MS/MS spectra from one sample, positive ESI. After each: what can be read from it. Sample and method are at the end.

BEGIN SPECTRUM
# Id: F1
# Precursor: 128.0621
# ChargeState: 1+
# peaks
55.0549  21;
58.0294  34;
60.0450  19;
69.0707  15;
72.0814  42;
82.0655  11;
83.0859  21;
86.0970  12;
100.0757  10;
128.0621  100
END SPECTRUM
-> No confident match or formula. Eluted at 337 s.

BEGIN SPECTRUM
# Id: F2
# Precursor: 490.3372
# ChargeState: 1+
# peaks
57.0705  10 C4H9+;
74.0971  100 C4H12N+;
79.9190  7;
99.0334  7;
124.0982  7;
392.9250  5;
460.7250  6
END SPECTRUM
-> Best ion formula, uncertain: C25H48NO8+. Another ion of the same compound would help confirm this. Estimated probability 0.70. Eluted at 337 s.

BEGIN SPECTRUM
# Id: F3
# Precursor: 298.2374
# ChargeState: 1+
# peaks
67.0548  6 C5H7+;
69.0705  8 C5H9+;
83.0860  6 C6H11+;
90.0554  100 C3H8NO2+;
95.0859  5 C7H11+;
109.1015  10 C8H13+;
121.1013  11 C9H13+;
135.1162  6 C10H15+;
220.9374  21;
284.0317  7
END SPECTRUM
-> A weak lead: FA 14:1 amide of alanine, C17H31NO3, [M+H]+. Estimated probability 0.75. Eluted at 340 s.

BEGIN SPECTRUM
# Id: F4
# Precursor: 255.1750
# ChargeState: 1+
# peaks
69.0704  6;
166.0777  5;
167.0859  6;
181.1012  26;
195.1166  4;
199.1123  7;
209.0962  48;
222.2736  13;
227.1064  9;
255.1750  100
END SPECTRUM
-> The ion is C13H28NaOS+. Another ion of the same compound would help confirm this. Eluted at 342 s.

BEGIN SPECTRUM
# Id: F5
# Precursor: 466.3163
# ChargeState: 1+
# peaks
57.0704  8 C4H9+;
66.0219  5;
72.0555  6;
74.0970  100 C4H12N+;
120.8457  6;
157.0041  7;
217.8313  75;
303.3354  13
END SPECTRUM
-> Best ion formula, uncertain: C26H44NO6+. Estimated probability 0.69. Eluted at 343 s.

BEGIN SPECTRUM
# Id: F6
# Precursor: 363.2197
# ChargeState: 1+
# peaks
55.0185  16 C3H3O+;
57.0706  63 C4H9+;
71.0862  52 C5H11+;
73.0290  98 C3H5O2+;
77.0060  4;
85.1016  31 C6H13+;
99.1170  4;
105.0008  100 C3H5O2S+;
177.0219  12 C6H9O4S+;
220.9601  3
END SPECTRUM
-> Best ion formula, uncertain: C18H35O5S+. Estimated probability 0.80. Eluted at 345 s.
Chance of each structure for C18H34O5S [M+H]+: CCCCCCCCCCCCOC(=O)CCS(=O)CCC(=O)O (in silico) (17%); not listed (83%)

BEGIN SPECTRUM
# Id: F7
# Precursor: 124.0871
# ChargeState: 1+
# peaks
63.0589  3;
83.0607  10 C4H7N2+ (loss of C2H3N);
124.0871  100 C6H10N3+ (precursor)
END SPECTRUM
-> Best ion formula, uncertain: C6H10N3+. A better scan would help confirm this. Estimated probability 0.87. Eluted at 346 s.

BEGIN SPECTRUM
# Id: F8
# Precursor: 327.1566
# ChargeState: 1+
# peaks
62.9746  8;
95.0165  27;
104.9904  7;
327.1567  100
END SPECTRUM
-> Best ion formula, uncertain: C18H24NaO4+. A better scan would help confirm this. Eluted at 347 s.

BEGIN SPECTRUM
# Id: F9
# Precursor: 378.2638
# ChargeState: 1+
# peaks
57.0706  12 C4H9+;
74.0970  100 C4H12N+;
153.9806  5;
303.3427  7
END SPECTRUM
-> The ion is C22H36NO4+. A better scan would help confirm this. Estimated probability 0.98. Eluted at 347 s.
Chance of each structure for C22H35NO4 [M+H]+: p-nitrophenyl palmitate, CCCCCCCCCCCCCCCC(=O)Oc1ccc([N+](=O)[O-])cc1 (7%); pentadecyl 4-nitrobenzoate, CCCCCCCCCCCCCCCOC(=O)c1ccc([N+](=O)[O-])cc1 (3%); not listed (90%)

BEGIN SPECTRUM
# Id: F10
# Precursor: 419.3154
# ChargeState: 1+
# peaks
57.0706  51 C4H9+;
71.0862  100 C5H11+;
85.1017  45 C6H13+;
108.0597  3;
149.0234  79 C8H5O3+;
167.0348  4;
218.9944  12;
219.0316  6
END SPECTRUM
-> C26H43O4+; most likely C26H42O4 as [M+H]+. No structure assigned. Class: Benzene and substituted derivatives. Estimated probability 0.97. Eluted at 348 s.
Chance of each structure for C26H42O4 [M+H]+: Diisononyl phthalate, CC(C)CCCCCCOC(=O)c1ccccc1C(=O)OCCCCCCC(C)C (30%); Bis(3,5,5-trimethylhexyl) phthalate, CC(CCOC(=O)c1ccccc1C(=O)OCCC(C)CC(C)(C)C)CC(C)(C)C (5%); bis(2,4-dimethylheptyl) benzene-1,2-dicarboxylate, CCCC(C)CC(C)COC(=O)c1ccccc1C(=O)OCC(C)CC(C)CCC (3%); not listed (62%)

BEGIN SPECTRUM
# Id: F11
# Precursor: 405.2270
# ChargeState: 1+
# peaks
69.0342  34 C4H5O+;
105.0702  13 C8H9+;
143.0858  23 C11H11+;
207.1165  29 C16H15+;
235.1481  31;
253.1583  38 C18H21O+;
263.1422  37;
281.1535  100;
309.1493  15 C20H21O3+ (loss of C3H12O3);
341.1747  32 C21H25O4+ (loss of C2H8O2)
END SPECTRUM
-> C23H33O6+; most likely C23H32O6 as [M+H]+. No structure assigned. Estimated probability 0.80. Eluted at 348 s.

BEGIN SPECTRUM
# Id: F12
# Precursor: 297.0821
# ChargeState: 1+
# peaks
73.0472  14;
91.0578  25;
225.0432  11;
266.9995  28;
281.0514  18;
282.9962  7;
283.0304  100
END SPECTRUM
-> Probably not a sample metabolite as such: iron adduct ion, FeC10H25O4S+. Estimated probability 0.68. Eluted at 350 s.

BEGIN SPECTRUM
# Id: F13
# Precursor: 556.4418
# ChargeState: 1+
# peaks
57.0706  30 C4H9+;
71.0863  27 C5H11+;
73.0655  7 C4H9O+;
85.1021  17 C6H13+;
89.0602  100 C4H9O2+;
133.0862  40 C6H13O3+;
177.1129  13 C8H17O4+;
219.7436  40;
303.3083  7;
304.7354  8
END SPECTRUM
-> [M+NH4]+ of C28H58O9; probably Octaethylene glycol monododecyl ether, CCCCCCCCCCCCOCCOCCOCCOCCOCCOCCOCCOCCO or a near isomer. Estimated probability 0.72. Eluted at 354 s.
Chance of each structure for C28H58O9 [M+NH4]+: Octaethylene glycol monododecyl ether, CCCCCCCCCCCCOCCOCCOCCOCCOCCOCCOCCOCCO (72%); not listed (28%)

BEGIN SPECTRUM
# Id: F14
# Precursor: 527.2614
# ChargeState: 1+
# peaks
102.9615  1;
110.0340  11;
123.0420  6 C5H8NaO2+;
210.0857  9;
218.1062  14;
267.9404  2;
303.3118  2;
303.3486  2;
330.1236  1;
527.2615  100 C28H40NaO8+ (precursor)
END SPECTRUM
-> Best ion formula, uncertain: C28H40NaO8+. Estimated probability 0.62. Eluted at 355 s.

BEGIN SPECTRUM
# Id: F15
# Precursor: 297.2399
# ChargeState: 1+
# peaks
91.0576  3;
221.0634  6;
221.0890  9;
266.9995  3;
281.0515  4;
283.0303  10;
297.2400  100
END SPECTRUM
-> Reads as siloxane background ion. A better scan would help confirm this. Estimated probability 0.93. Eluted at 357 s.

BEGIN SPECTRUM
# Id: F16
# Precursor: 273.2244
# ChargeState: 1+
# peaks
55.0549  81 C4H7+;
57.0706  94 C4H9+;
61.0291  18;
62.9905  42 CH3OS+;
71.0861  45 C5H11+;
85.1017  25 C6H13+;
105.0371  34 C4H9OS+;
129.0184  100;
139.0025  19;
273.2245  48 C16H33OS+ (precursor)
END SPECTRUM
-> C16H33OS+; most likely C16H32OS as [M+H]+. No structure assigned. Estimated probability 0.76. Eluted at 359 s.

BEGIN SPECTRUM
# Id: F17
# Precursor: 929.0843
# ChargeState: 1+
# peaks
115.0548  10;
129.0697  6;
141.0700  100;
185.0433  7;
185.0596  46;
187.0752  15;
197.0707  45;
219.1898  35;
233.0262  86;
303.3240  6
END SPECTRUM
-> Low-mass fragments fit 141.0700 C11H9+, 129.0697 C10H9+, 115.0548 C9H7+. Eluted at 361 s.

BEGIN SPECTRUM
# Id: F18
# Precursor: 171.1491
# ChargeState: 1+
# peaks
55.0549  9 C4H7+;
72.0450  91 C3H6NO+ (loss of C6H13N);
83.0860  23 C6H11+ (loss of C3H8N2O);
89.0714  100 C3H9N2O+ (loss of C6H10);
100.1122  15 C6H14N+ (loss of C3H5NO);
100.1190  3;
129.0700  3;
143.0853  7;
171.1492  90 C9H19N2O+ (precursor)
END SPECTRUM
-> C9H19N2O+; most likely C9H18N2O as [M+H]+. No structure assigned. Estimated probability 0.89. Eluted at 362 s.
Chance of each structure for C9H18N2O [M+H]+: 3-Cyclohexyl-1,1-dimethylurea, CN(C)C(=O)NC1CCCCC1 (28%); not listed (72%)

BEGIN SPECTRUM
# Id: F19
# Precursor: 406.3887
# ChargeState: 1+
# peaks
52.0200  4;
57.0706  5 C4H9+;
74.0970  100 C4H12N+;
218.7646  13;
377.2878  4
END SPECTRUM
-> Best ion formula, uncertain: C23H52NO4+. A better scan would help confirm this. Estimated probability 0.73. Eluted at 363 s.

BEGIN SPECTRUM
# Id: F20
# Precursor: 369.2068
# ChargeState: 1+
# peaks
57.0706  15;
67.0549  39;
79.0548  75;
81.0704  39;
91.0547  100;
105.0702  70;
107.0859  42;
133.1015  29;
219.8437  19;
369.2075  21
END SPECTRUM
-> Candidate ion formulas, none certain: C23H29O4+ (score 0.38, explains 66%). Low-mass fragments fit 133.1015 C10H13+, 107.0859 C8H11+, 105.0702 C8H9+, 91.0547 C7H7+, 81.0704 C6H9+, 79.0548 C6H7+. Eluted at 366 s.

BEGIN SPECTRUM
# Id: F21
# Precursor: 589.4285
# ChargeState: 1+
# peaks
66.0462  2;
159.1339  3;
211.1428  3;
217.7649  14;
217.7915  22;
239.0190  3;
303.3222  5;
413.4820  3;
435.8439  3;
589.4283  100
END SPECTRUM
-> The ion is C30H62NaO9+. Another ion of the same compound would help confirm this. Eluted at 366 s.

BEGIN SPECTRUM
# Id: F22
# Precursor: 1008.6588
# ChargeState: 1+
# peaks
72.0814  13 C4H10N+;
84.0450  18 C4H6NO+;
86.0970  100 C5H12N+;
102.0554  14 C4H8NO2+;
199.1806  24 C11H23N2O+;
201.1234  19 C9H17N2O3+;
227.1756  23 C12H23N2O2+;
324.2178  15 C18H30NO4+;
342.2267  12 C16H30N4O4+•;
455.3120  11 C24H43N2O6+
END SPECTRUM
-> C51H90N7O13+; most likely C51H89N7O13 as [M+H]+. No structure assigned. Estimated probability 0.99. Eluted at 366 s.
Chance of each structure for C51H89N7O13 [M+H]+: Surfactin A, CC(C)CCCCCCCC1CC(=O)NC(CCC(=O)O)C(=O)NC(CC(C)C)C(=O)NC(CC(C)C)C(=O)NC(C(C)C)C(=O)NC(CC(=O)O)C(=O)NC(CC(C)C)C(=O)NC(CC(C)C)C(=O)O1 (30%); CCC(C)CCCCCCC1CC(=O)NC(CCC(=O)O)C(=O)NC(CC(C)C)C(=O)NC(CC(C)C)C(=O)NC(C(C)C)C(=O)NC(CC(=O)O)C(=O)NC(CC(C)C)C(=O)NC(C(C)CC)C(=O)O1 (16%); CCC(C)CCCCCCC1CC(=O)NC(CCC(=O)O)C(=O)NC(CC(C)C)C(=O)NC(CC(C)C)C(=O)NC(C(C)C)C(=O)NC(CC(=O)O)C(=O)NC(CC(C)C)C(=O)NC(CC(C)C)C(=O)O1 (16%); CCC(C)C1NC(=O)C(CC(C)C)NC(=O)C(CC(=O)O)NC(=O)C(C(C)C)NC(=O)C(CC(C)C)NC(=O)C(CC(C)C)NC(=O)C(CCC(=O)O)NC(=O)CC(CCCCCCCC(C)C)OC1=O (13%); not listed (25%)

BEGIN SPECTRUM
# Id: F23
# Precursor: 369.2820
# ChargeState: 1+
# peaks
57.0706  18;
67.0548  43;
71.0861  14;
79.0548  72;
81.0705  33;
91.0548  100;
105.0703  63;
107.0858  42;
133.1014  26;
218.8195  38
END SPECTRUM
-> Candidate ion formulas, none certain: C22H41O2S+ (score 0.32, explains 70%). Low-mass fragments fit 133.1014 C10H13+, 107.0858 C8H11+, 105.0703 C8H9+, 91.0548 C7H7+, 81.0705 C6H9+, 79.0548 C6H7+, 71.0861 C5H11+. Eluted at 367 s.

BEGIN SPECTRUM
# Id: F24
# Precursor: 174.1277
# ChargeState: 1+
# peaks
63.9583  3;
68.9002  3;
97.0058  3;
118.0652  9 C8H8N+ (loss of C4H8);
132.0808  24 C9H10N+ (loss of C3H6);
145.0892  6 C10H11N+•;
146.0963  4 C10H12N+ (loss of C2H4);
159.1043  11 C11H13N+•;
169.0344  4;
174.1278  100 C12H16N+ (precursor)
END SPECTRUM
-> [M+H]+ of C12H15N; best candidate, uncertain: 2,2,4-Trimethyl-1,2-dihydroquinoline, CC1=CC(C)(C)Nc2ccccc21. Estimated probability 0.64. Eluted at 367 s.
Chance of each structure for C12H15N [M+H]+: 2,2,4-Trimethyl-1,2-dihydroquinoline, CC1=CC(C)(C)Nc2ccccc21 (64%); not listed (36%)

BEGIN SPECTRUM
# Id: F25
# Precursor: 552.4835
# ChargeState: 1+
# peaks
57.0705  33 C4H9+;
67.0546  11 C5H7+;
69.0703  10 C5H9+;
71.0858  20 C5H11+;
74.0971  100;
81.0701  21 C6H9+;
83.0861  17 C6H11+;
95.0855  15 C7H11+;
97.1017  10 C7H13+;
109.1010  16 C8H13+
END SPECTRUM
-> Best ion formula, uncertain: C30H66NO7+. The call may need more than this one scan. Estimated probability 0.77. Eluted at 368 s.

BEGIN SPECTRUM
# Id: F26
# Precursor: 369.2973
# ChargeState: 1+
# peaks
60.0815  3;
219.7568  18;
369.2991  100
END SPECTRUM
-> The ion is C20H42NaO4+. Another ion of the same compound would help confirm this. Eluted at 369 s.

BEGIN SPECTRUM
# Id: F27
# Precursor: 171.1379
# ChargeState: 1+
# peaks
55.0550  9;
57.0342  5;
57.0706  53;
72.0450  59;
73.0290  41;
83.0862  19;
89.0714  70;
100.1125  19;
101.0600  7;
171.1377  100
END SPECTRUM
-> C10H19O2+; most likely C10H18O2 as [M+H]+. No structure assigned. Eluted at 371 s.

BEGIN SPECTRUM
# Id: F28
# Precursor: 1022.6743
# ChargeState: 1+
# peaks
72.0814  12 C4H10N+;
84.0450  18 C4H6NO+;
86.0969  100 C5H12N+;
102.0555  15 C4H8NO2+;
199.1803  20 C11H23N2O+;
201.1229  17 C9H17N2O3+;
219.0059  10;
227.1750  19 C12H23N2O2+;
338.2320  15 C17H30N4O3+•;
356.2428  13
END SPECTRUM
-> C52H92N7O13+; most likely C52H91N7O13 as [M+H]+. No structure assigned. Class: Peptidomimetics. Estimated probability 0.99. Eluted at 371 s.
Chance of each structure for C52H91N7O13 [M+H]+: Surfactin B, CC(C)CCCCCCCCC1CC(=O)NC(CCC(=O)O)C(=O)NC(CC(C)C)C(=O)NC(CC(C)C)C(=O)NC(C(C)C)C(=O)NC(CC(=O)O)C(=O)NC(CC(C)C)C(=O)NC(CC(C)C)C(=O)O1 (30%); CCC(C)CCCCCCCC1CC(=O)NC(CCC(=O)O)C(=O)NC(CC(C)C)C(=O)NC(CC(C)C)C(=O)NC(C(C)C)C(=O)NC(CC(=O)O)C(=O)NC(CC(C)C)C(=O)NC(CC(C)C)C(=O)O1 (17%); CCC(C)C1NC(=O)C(CC(C)C)NC(=O)C(CC(=O)O)NC(=O)C(C(C)C)NC(=O)C(CC(C)C)NC(=O)C(CC(C)C)NC(=O)C(CCC(=O)O)NC(=O)CC(CCCCCCCCC(C)C)OC1=O (16%); Surfactin, CCCCCCCCCCCC1CC(=O)NC(CCC(=O)O)C(=O)NC(CC(C)C)C(=O)NC(CC(C)C)C(=O)NC(C(C)C)C(=O)NC(CC(=O)O)C(=O)NC(CC(C)C)C(=O)NC(CC(C)C)C(=O)O1 (9%); not listed (28%)

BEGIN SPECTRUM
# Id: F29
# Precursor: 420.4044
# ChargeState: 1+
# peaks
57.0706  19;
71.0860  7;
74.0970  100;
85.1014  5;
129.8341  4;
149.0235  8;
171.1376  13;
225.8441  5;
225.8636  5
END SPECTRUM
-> Low-mass fragments fit 74.0970 C4H12N+, 71.0860 C5H11+. Eluted at 371 s.

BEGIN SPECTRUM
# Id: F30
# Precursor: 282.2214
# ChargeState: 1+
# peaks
56.0676  2;
56.0705  2;
57.0703  3 C4H9+;
70.8929  2;
134.0964  19 C9H12N+;
211.1354  6 C15H17N+•;
223.2592  5;
223.2845  4;
267.9973  3;
282.2215  100 C20H28N+ (precursor)
END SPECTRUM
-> [M+H]+ of C20H27N; probably DBDPA, CC(C)(C)c1ccc(Nc2ccc(C(C)(C)C)cc2)cc1 or a near isomer. Estimated probability 0.72. Eluted at 373 s.
Chance of each structure for C20H27N [M+H]+: DBDPA, CC(C)(C)c1ccc(Nc2ccc(C(C)(C)C)cc2)cc1 (50%); not listed (50%)

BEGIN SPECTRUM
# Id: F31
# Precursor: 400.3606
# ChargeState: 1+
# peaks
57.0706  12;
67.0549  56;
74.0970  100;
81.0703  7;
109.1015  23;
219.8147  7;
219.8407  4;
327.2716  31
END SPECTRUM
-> Low-mass fragments fit 109.1015 C8H13+, 81.0703 C6H9+, 74.0970 C4H12N+. Eluted at 374 s.

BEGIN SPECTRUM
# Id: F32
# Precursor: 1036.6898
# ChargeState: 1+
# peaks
84.0449  19 C4H6NO+;
86.0969  100 C5H12N+;
102.0553  17 C4H8NO2+;
199.1805  23 C11H23N2O+;
201.1233  18 C9H17N2O3+;
227.1754  24 C12H23N2O2+;
328.1863  13;
352.2480  17 C20H34NO4+;
370.2585  17;
441.2716  13 C21H37N4O6+
END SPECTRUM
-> C53H94N7O13+; most likely C53H93N7O13 as [M+H]+. No structure assigned. Estimated probability 1.00. Eluted at 375 s.
Chance of each structure for C53H93N7O13 [M+H]+: Surfactin C, CC(C)CCCCCCCCCC1CC(O)=NC(CCC(=O)O)C(O)=NC(CC(C)C)C(O)=NC(CC(C)C)C(O)=NC(C(C)C)C(O)=NC(CC(=O)O)C(O)=NC(CC(C)C)C(O)=NC(CC(C)C)C(=O)O1 (30%); CCCCCCCCCCCCC1CC(=O)NC(CCC(=O)O)C(=O)NC(CC(C)C)C(=O)NC(CC(C)C)C(=O)NC(C(C)C)C(=O)NC(CC(=O)O)C(=O)NC(CC(C)C)C(=O)NC(CC(C)C)C(=O)O1 (15%); CC(C)CCCCCCCCCCC1OC(=O)C(CC(C)C)NC(=O)C(CC(C)C)NC(=O)C(CC(=O)O)NC(=O)C(C(C)C)NC(=O)C(CC(C)C)NC(=O)C(CC(C)C)NC(=O)C(CCC(=O)O)NC1=O (7%); CCC(C)CCCCCCCCC1CC(O)=NC(CCC(=O)O)C(O)=NC(CC(C)C)C(O)=NC(CC(C)C)C(O)=NC(C(C)C)C(O)=NC(CC(=O)O)C(O)=NC(CC(C)C)C(O)=NC(CC(C)C)C(=O)O1 (6%); CCC(C)CCCCCCCCC1CC(=O)NC(CCC(=O)O)C(=O)NC(CC(C)C)C(=O)NC(CC(C)C)C(=O)NC(C(C)C)C(=O)NC(CC(=O)O)C(=O)NC(CC(C)C)C(=O)NC(C(C)CC)C(=O)O1 (5%); not listed (37%)

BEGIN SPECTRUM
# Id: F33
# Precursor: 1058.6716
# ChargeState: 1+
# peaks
320.2307  11;
391.2676  19;
481.2629  13;
594.3469  9;
671.4716  8;
707.4310  9;
742.5075  10;
814.4919  7;
945.5872  8 C47H82N6NaO12+;
1058.6715  100 C53H93N7NaO13+ (precursor)
END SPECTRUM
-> C53H93N7NaO13+; most likely C53H93N7O13 as [M+Na]+. No structure assigned. Class: Peptidomimetics. Estimated probability 0.99. Eluted at 375 s.
Chance of each structure for C53H93N7O13 [M+Na]+: Surfactin C, CC(C)CCCCCCCCCC1CC(O)=NC(CCC(=O)O)C(O)=NC(CC(C)C)C(O)=NC(CC(C)C)C(O)=NC(C(C)C)C(O)=NC(CC(=O)O)C(O)=NC(CC(C)C)C(O)=NC(CC(C)C)C(=O)O1 (30%); CC(C)CCCCCCCCCCC1OC(=O)C(CC(C)C)NC(=O)C(CC(C)C)NC(=O)C(CC(=O)O)NC(=O)C(C(C)C)NC(=O)C(CC(C)C)NC(=O)C(CC(C)C)NC(=O)C(CCC(=O)O)NC1=O (10%); CCCCCCCCCCCCC1CC(=O)NC(CCC(=O)O)C(=O)NC(CC(C)C)C(=O)NC(CC(C)C)C(=O)NC(C(C)C)C(=O)NC(CC(=O)O)C(=O)NC(CC(C)C)C(=O)NC(CC(C)C)C(=O)O1 (10%); CCC(C)CCCCCCCCC1CC(O)=NC(CCC(=O)O)C(O)=NC(CC(C)C)C(O)=NC(CC(C)C)C(O)=NC(C(C)C)C(O)=NC(CC(=O)O)C(O)=NC(CC(C)C)C(O)=NC(CC(C)C)C(=O)O1 (6%); CCC(C)CCCCCCCCC1CC(=O)NC(CCC(=O)O)C(=O)NC(CC(C)C)C(=O)NC(CC(C)C)C(=O)NC(C(C)C)C(=O)NC(CC(=O)O)C(=O)NC(CC(C)C)C(=O)NC(C(C)CC)C(=O)O1 (6%); not listed (38%)

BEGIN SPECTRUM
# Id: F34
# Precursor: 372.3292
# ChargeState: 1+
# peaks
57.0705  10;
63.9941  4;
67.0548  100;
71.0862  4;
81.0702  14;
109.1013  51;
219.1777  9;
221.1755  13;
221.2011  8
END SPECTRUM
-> Candidate ion formulas, none certain: C22H46NOS+ (score 0.30, explains 69%). Low-mass fragments fit 109.1013 C8H13+, 81.0702 C6H9+, 67.0548 C5H7+. Eluted at 377 s.

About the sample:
The study covers: Botrytis cinerea, Bacillus subtilis
Acquired on: Q Exactive HF
Preparation in this study: Cell pellets extracted with 80% methanol; supernatants extracted with ethyl acetate; dried. UHPLC C18 (Kinetex 50x1 mm), 5 min water/acetonitrile formic acid gradient, Q Exactive HF, positive HESI, DDA.
This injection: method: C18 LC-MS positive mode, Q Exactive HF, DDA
Data set: Botrytis-Bacillus - Interaction
